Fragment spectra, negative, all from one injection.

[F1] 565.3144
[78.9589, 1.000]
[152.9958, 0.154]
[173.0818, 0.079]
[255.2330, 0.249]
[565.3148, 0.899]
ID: A weak lead: PA 24:1;O2, C27H51O10P, [M-H]-.
Fragment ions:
  565.3148 = C27H50O10P- (precursor)
  255.2330 = C16H31O2-
  173.0818 = C8H13O4-
  152.9958 = C3H6O5P-
  78.9589 = O3P-

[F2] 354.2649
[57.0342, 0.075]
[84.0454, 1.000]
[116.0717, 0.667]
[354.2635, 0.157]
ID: Best ion formula, uncertain: C20H36NO4-.
Fragment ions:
  354.2635 = C20H36NO4- (precursor)
  116.0717 = C5H10NO2-
  84.0454 = C4H6NO-
  57.0342 = C3H5O-

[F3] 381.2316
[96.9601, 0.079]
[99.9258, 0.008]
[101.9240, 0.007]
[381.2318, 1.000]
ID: Likely formula C18H38O6S ([M-H]-, ion C18H37O6S-). Likely class: Organic sulfuric acids and derivatives.
Fragment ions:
  381.2318 = C18H37O6S- (precursor)
  96.9601 = HO4S-

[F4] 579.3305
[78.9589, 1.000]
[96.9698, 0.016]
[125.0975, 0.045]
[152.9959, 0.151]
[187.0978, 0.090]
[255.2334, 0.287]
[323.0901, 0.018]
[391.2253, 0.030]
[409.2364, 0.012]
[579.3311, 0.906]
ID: Probably PA 25:1;O2, C28H53O10P, as [M-H]-.
Fragment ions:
  579.3311 = C28H52O10P- (precursor)
  255.2334 = C16H31O2-
  187.0978 = C9H15O4-
  152.9959 = C3H6O5P-
  125.0975 = C8H13O-
  78.9589 = O3P-

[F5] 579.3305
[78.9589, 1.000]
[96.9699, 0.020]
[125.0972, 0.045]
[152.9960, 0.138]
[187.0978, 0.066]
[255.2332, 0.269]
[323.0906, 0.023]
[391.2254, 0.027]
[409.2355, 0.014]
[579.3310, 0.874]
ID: Probably PA 25:1;O2, C28H53O10P, as [M-H]-.
Fragment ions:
  579.3310 = C28H52O10P- (precursor)
  255.2332 = C16H31O2-
  187.0978 = C9H15O4-
  152.9960 = C3H6O5P-
  125.0972 = C8H13O-
  78.9589 = O3P-

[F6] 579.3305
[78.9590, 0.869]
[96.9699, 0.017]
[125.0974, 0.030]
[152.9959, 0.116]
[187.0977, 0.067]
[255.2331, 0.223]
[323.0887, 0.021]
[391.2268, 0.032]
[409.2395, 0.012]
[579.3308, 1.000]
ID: Probably PA 25:1;O2, C28H53O10P, as [M-H]-.
Fragment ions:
  579.3308 = C28H52O10P- (precursor)
  255.2331 = C16H31O2-
  187.0977 = C9H15O4-
  152.9959 = C3H6O5P-
  78.9590 = O3P-

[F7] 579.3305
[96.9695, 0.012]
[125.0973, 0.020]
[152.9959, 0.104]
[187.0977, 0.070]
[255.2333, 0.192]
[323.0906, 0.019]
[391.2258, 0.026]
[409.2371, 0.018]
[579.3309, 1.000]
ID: Probably PA 25:1;O2, C28H53O10P, as [M-H]-.
Fragment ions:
  579.3309 = C28H52O10P- (precursor)
  409.2371 = C19H38O7P-
  391.2258 = C19H36O6P-
  323.0906 = C12H20O8P-
  255.2333 = C16H31O2-
  187.0977 = C9H15O4-
  152.9959 = C3H6O5P-
  125.0973 = C8H13O-
  96.9695 = H2O4P-

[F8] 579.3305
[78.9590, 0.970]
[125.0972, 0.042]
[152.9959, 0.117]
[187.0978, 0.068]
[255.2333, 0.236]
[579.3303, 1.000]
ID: Probably PA 25:1;O2, C28H53O10P, as [M-H]-.
Fragment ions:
  579.3303 = C28H52O10P- (precursor)
  255.2333 = C16H31O2-
  187.0978 = C9H15O4-
  152.9959 = C3H6O5P-
  125.0972 = C8H13O-
  78.9590 = O3P-
